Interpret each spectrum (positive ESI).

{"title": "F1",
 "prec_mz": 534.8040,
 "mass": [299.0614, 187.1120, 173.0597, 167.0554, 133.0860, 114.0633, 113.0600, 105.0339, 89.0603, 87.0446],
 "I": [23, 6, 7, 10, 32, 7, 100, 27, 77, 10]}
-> Small ions: 89.0603 C4H9O2+, 87.0446 C4H7O2+. RT 13.7 min.

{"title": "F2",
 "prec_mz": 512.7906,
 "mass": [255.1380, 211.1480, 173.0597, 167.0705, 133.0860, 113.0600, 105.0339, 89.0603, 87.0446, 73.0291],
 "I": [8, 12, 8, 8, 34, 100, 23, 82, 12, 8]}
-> Small ions: 89.0603 C4H9O2+, 87.0446 C4H7O2+, 73.0291 C3H5O2+. RT 13.7 min.

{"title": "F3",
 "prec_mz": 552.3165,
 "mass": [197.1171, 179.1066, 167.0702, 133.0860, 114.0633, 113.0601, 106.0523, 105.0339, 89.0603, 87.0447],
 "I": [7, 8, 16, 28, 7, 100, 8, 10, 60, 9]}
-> Formula candidates: C29H46NO9+ (score 0.38, explains 91%). Small ions: 89.0603 C4H9O2+, 87.0447 C4H7O2+. RT 13.7 min.

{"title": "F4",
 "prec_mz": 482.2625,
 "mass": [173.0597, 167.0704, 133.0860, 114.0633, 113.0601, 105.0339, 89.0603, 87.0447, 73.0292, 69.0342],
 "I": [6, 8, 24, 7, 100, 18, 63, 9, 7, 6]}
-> Formula candidates: C21H40NO11+ (score 0.14, explains 90%). Small ions: 89.0603 C4H9O2+, 87.0447 C4H7O2+, 73.0292 C3H5O2+. RT 13.7 min.

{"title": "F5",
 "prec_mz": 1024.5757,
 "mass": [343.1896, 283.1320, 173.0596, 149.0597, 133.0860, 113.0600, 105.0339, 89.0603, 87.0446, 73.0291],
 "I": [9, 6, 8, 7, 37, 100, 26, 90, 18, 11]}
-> Small ions: 89.0603 C4H9O2+, 87.0446 C4H7O2+, 73.0291 C3H5O2+. RT 13.7 min.

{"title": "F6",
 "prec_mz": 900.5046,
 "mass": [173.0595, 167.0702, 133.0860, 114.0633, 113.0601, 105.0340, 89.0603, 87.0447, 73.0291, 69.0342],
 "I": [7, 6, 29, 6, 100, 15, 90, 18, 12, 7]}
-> Small ions: 89.0603 C4H9O2+, 87.0447 C4H7O2+, 73.0291 C3H5O2+. RT 13.7 min.

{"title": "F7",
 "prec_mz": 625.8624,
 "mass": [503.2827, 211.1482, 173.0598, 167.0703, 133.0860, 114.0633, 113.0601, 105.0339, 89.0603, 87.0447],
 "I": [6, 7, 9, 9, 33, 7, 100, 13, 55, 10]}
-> Small ions: 89.0603 C4H9O2+, 87.0447 C4H7O2+. RT 13.7 min.

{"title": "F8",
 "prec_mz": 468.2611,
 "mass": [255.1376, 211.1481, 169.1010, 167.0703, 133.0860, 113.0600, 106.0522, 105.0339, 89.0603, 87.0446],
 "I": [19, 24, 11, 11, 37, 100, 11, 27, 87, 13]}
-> Small ions: 89.0603 C4H9O2+, 87.0446 C4H7O2+. RT 13.7 min.

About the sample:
Species: Theonella swinhoei
Acquired on: Q Exactive
Study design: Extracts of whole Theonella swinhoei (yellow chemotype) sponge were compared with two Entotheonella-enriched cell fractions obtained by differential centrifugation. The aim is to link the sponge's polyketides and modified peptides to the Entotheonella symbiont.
Sample metadata: strain: yellow chemotype
Study: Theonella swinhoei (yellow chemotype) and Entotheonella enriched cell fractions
